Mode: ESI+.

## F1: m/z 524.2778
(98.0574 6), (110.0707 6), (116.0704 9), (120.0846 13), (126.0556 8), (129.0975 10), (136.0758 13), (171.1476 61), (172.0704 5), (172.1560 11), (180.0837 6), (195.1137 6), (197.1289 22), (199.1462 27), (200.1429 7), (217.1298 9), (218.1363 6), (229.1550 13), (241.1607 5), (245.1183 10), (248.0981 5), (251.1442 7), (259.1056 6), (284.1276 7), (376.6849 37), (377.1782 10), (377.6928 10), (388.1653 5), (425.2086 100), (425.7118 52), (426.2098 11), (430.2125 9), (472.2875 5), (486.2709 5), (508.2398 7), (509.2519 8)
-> By mass alone: 136.0758 C8H10NO+, 126.0556 C6H8NO2+, 116.0704 C5H10NO2+, 110.0707 C5H8N3+. No formula scored well. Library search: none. RT 174 s.

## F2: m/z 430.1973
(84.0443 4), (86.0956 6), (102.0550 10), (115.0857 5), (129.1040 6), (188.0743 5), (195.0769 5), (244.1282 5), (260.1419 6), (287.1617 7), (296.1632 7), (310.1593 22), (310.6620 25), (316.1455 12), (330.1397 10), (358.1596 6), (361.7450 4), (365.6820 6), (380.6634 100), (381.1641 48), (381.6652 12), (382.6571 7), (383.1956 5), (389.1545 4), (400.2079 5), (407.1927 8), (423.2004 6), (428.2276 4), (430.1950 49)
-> By mass alone: 115.0857 C5H11N2O+, 102.0550 C4H8NO2+, 86.0956 C5H12N+. No formula scored well. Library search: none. RT 175 s.

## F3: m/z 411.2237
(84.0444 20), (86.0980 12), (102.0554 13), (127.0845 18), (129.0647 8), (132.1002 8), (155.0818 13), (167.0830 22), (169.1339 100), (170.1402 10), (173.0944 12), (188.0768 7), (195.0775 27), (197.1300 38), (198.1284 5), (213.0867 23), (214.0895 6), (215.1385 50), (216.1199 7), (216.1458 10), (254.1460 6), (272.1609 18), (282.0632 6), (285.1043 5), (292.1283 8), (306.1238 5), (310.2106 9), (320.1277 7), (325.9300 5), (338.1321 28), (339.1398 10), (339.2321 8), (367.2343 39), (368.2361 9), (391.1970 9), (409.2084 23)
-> Best ion formula, uncertain: C19H31N4O6+. This scan alone may not settle the call. RT 176 s.
Annotated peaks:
- 84.0444 C4H6NO+
- 102.0554 C4H8NO2+
- 155.0818 C7H11N2O2+
- 169.1339 C9H17N2O+
- 173.0944 C10H11N3+•
- 195.0775 C9H11N2O3+
- 198.1284 C14H16N+
- 213.0867 C9H13N2O4+ loss of C10H18N2O2
- 215.1385 C10H19N2O3+ loss of C9H12N2O3
- 272.1609 C12H22N3O4+ loss of C7H9NO2
- 292.1283 C14H18N3O4+ loss of C5H13NO2
- 367.2343 C18H31N4O4+ loss of CO2

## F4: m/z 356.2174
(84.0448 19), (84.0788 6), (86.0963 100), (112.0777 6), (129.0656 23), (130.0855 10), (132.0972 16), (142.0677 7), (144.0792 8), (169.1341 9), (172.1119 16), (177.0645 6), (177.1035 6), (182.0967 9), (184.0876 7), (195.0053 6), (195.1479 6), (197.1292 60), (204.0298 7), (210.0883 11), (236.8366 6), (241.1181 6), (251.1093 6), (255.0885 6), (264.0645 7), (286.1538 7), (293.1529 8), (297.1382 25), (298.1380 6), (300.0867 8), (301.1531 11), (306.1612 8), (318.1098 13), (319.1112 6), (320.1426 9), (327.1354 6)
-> Best ion formula, uncertain: C17H30N3O5+. RT 177 s.
Annotated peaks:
- 84.0448 C4H6NO+
- 86.0963 C5H12N+
- 129.0656 C5H9N2O2+
- 130.0855 C6H12NO2+
- 169.1341 C9H17N2O+ loss of C8H13NO4
- 172.1119 C12H14N+ loss of C5H16N2O5
- 182.0967 C13H12N+ loss of C4H18N2O5
- 184.0876 C11H10N3+ loss of C6H20O5
- 197.1292 C10H17N2O2+ loss of C7H13NO3
- 241.1181 C11H17N2O4+ loss of C6H13NO
- 286.1538 C16H20N3O2+ loss of CH10O3
- 298.1380 C13H20N3O5+ loss of C4H10

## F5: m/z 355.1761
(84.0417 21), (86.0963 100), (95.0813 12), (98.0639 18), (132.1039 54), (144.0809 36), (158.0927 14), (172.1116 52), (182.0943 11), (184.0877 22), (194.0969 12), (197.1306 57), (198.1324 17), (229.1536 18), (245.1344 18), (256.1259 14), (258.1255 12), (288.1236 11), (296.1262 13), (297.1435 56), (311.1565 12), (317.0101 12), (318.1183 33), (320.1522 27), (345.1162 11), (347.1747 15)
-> Best ion formula, uncertain: C19H23N4O3+. This scan alone may not settle the call. RT 177 s.

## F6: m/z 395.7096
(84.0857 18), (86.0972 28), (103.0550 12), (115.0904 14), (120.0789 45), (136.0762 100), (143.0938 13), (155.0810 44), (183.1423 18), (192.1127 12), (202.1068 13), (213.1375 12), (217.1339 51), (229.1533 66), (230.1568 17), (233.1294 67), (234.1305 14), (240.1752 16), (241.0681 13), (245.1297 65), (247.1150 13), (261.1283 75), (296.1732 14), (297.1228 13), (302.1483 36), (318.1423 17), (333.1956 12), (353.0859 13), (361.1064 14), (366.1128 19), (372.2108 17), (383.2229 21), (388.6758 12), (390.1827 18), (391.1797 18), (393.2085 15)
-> By mass alone: 136.0762 C8H10NO+, 103.0550 C8H7+, 86.0972 C5H12N+. No formula scored well. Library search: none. RT 178 s.

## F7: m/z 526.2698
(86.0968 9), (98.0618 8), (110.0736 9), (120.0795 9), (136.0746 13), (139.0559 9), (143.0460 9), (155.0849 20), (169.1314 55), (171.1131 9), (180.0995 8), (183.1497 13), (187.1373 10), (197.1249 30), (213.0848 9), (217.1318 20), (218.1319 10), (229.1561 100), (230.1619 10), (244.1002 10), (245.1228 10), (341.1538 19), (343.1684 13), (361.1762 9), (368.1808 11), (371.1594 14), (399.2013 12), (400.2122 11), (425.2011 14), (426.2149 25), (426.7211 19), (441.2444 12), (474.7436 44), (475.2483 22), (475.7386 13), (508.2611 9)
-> By mass alone: 155.0849 C12H11+, 86.0968 C5H12N+. No formula scored well. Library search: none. RT 180 s.

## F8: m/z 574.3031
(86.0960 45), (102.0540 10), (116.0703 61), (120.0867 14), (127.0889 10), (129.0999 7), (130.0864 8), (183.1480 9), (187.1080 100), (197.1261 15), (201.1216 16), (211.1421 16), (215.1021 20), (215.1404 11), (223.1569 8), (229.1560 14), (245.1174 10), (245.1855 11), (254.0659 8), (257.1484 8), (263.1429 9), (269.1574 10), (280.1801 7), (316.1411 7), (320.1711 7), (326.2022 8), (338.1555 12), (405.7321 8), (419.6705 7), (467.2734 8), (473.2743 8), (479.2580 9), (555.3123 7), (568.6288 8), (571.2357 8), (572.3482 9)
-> By mass alone: 130.0864 C6H12NO2+, 116.0703 C5H10NO2+, 102.0540 C4H8NO2+, 86.0960 C5H12N+. No formula scored well. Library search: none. RT 180 s.

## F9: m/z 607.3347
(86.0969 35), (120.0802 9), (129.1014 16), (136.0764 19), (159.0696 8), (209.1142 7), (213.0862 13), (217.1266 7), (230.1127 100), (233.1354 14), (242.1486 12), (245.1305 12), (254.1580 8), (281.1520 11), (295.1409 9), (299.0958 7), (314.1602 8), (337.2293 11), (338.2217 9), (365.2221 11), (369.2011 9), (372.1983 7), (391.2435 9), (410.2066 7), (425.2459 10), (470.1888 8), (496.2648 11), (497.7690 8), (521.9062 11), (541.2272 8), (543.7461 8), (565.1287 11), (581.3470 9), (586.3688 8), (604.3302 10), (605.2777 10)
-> By mass alone: 136.0764 C8H10NO+, 120.0802 C8H10N+, 86.0969 C5H12N+. No formula scored well. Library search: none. RT 183 s.

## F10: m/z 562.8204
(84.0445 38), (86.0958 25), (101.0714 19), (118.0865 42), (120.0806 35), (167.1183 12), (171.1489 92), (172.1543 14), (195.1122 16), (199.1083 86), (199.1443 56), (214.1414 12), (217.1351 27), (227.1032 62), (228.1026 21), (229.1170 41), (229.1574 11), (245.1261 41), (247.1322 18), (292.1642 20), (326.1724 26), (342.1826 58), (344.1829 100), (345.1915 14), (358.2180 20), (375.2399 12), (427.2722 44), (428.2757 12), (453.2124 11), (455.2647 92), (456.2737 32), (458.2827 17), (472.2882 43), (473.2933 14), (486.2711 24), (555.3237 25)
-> By mass alone: 167.1183 C9H15N2O+, 120.0806 C8H10N+, 118.0865 C5H12NO2+, 101.0714 C4H9N2O+, 86.0958 C5H12N+, 84.0445 C4H6NO+. No formula scored well. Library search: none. RT 184 s.

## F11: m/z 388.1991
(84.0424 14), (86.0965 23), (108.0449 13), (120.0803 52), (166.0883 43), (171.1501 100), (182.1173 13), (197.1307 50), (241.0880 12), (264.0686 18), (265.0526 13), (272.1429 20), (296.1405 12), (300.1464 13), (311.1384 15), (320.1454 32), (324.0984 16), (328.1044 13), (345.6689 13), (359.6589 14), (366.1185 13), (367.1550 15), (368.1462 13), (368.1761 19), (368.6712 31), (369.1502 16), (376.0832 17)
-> By mass alone: 171.1501 C9H19N2O+, 120.0803 C8H10N+, 108.0449 C6H6NO+, 86.0965 C5H12N+. No formula scored well. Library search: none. RT 186 s.

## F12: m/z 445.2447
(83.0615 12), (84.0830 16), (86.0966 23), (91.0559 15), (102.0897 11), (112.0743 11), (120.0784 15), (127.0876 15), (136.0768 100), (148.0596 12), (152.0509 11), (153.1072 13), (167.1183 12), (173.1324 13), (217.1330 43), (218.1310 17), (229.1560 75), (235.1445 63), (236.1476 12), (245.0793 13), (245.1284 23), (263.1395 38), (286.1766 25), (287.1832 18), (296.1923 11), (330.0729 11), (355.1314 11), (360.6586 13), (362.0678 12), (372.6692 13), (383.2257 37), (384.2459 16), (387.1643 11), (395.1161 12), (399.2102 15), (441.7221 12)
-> By mass alone: 173.1324 C13H17+, 167.1183 C9H15N2O+, 86.0966 C5H12N+. No formula scored well. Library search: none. RT 188 s.

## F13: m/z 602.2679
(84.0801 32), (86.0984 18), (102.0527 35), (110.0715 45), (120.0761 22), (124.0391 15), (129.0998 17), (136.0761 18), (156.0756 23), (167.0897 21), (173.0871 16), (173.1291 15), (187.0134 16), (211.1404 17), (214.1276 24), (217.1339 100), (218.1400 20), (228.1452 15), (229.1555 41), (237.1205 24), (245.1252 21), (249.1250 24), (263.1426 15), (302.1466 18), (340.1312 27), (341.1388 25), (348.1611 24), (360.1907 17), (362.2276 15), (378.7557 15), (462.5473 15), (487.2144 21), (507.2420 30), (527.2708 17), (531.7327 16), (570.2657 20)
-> Best ion formula, uncertain: C29H40N5O7S+. This scan alone may not settle the call. RT 189 s.
Ranked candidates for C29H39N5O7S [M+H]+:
- CSCCC(NC(=O)C1CCC(=O)N1)C(=O)N1CCCC1C(=O)NC(Cc1ccccc1)C(=O)N1CCCC1C(=O)O (in silico) (10%)
- other (90%)
Annotated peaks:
- 84.0801 C5H10N+
- 110.0715 C5H8N3+
- 120.0761 C3H10N3O2+
- 124.0391 C6H6NO2+
- 136.0761 C8H10NO+
- 167.0897 C10H15S+
- 173.1291 C8H17N2O2+
- 211.1404 C6H19N4O4+
- 217.1339 C13H17N2O+
- 228.1452 C9H18N5O2+
- 229.1555 C11H21N2O3+
- 245.1252 C9H17N4O4+
- 302.1466 C11H20N5O5+
- 527.2708 C28H39N4O4S+ loss of CHNO3

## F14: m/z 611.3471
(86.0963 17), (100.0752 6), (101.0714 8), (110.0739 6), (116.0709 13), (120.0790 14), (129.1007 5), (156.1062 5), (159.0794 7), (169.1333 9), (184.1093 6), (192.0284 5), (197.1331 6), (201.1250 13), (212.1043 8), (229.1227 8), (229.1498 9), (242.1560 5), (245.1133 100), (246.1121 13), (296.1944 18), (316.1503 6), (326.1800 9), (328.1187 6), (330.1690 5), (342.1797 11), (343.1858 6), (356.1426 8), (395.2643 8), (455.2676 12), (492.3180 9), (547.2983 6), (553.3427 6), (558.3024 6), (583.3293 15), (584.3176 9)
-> By mass alone: 116.0709 C5H10NO2+, 101.0714 C4H9N2O+, 86.0963 C5H12N+. No formula scored well. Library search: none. RT 192 s.

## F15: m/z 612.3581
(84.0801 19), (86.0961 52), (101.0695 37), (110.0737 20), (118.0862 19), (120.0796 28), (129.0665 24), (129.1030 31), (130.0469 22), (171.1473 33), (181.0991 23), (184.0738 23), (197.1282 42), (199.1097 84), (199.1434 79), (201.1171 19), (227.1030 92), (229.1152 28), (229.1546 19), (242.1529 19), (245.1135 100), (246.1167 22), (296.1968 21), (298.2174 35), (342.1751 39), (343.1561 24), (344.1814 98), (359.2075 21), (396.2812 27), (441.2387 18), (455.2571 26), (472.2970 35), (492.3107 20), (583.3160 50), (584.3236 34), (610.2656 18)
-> By mass alone: 129.1030 C6H13N2O+, 118.0862 C5H12NO2+, 86.0961 C5H12N+, 84.0801 C5H10N+. No formula scored well. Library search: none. RT 199 s.

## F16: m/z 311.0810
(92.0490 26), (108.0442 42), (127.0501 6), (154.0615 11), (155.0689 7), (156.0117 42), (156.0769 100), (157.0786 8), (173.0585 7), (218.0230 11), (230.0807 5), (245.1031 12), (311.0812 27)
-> [M+H]+ of C12H14N4O4S, probably Sulfadimethoxine, COc1cc(NS(=O)(=O)c2ccc(N)cc2)nc(OC)n1. RT 202 s.
Ranked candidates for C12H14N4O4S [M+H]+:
- Sulfadimethoxine, COc1cc(NS(=O)(=O)c2ccc(N)cc2)nc(OC)n1 (79%)
- sulphamoprine, COc1cc(OC)nc(NS(=O)(=O)c2ccc(N)cc2)n1 (9%)
- Sulfadoxine, COc1ncnc(NS(=O)(=O)c2ccc(N)cc2)c1OC (5%)
- other (7%)
Annotated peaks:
- 92.0490 C6H6N+ from *c1ccc(N)cc1
- 108.0442 C6H6NO+
- 127.0501 C5H7N2O2+ loss of C7H8N2O2S
- 154.0615 C6H8N3O2+ from *Nc1cc(OC)nc(OC)n1
- 156.0117 C6H6NO2S+ from *S(=O)(=O)c1ccc(N)cc1
- 156.0769 C6H10N3O2+ from *Nc1cc(OC)nc(OC)n1
- 218.0230 C6H8N3O4S+ from *S(=O)(=O)Nc1cc(OC)nc(OC)n1
- 245.1031 C12H13N4O2+ loss of H2O2S
- 311.0812 C12H15N4O4S+ (precursor)

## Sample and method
Species: Bifidobacterium breve
Mass spectrometer: maXis
Preparation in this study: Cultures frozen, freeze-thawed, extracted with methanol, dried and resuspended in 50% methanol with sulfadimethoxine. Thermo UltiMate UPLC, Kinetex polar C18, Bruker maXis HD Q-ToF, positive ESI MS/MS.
Run details: extract: methanol; strain: Bifidobacterium breve JCP7499; material: bacterial culture; medium: reinforced clostridial medium with bile salts; method: polar C18 reverse phase, positive ESI, maXis Q-ToF; time: 72 h anaerobic incubation
Dataset: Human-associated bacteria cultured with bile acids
